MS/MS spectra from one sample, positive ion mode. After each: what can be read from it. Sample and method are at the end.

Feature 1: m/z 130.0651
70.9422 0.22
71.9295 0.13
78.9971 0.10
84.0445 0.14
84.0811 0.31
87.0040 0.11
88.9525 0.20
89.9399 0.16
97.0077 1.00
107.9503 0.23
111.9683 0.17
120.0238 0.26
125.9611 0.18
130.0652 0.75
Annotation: Ion formula probably C9H8N+. Some main peaks are unassigned, so the spectrum may be mixed. It comes off at 0.9 min.

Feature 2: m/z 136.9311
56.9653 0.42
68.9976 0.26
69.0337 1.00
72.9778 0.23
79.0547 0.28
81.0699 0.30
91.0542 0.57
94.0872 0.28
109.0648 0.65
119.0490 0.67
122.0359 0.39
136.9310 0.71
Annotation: Mass differences fit HPO3 to 56.9653. It comes off at 0.9 min.

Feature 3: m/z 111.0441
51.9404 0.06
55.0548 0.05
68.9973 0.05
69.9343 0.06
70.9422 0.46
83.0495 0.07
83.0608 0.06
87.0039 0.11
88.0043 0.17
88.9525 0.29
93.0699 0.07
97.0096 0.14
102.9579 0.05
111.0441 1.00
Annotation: Mass differences fit CO to 83.0495, C3H6 to 68.9973. Peaks explained: 83.0495 C5H7O+, 68.9973 C3HO2+, 55.0548 C4H7+. Ion formula probably C6H7O2+. It comes off at 0.9 min.

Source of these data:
Source given for the study: environmental samples
Acquired on: Q Exactive
Method: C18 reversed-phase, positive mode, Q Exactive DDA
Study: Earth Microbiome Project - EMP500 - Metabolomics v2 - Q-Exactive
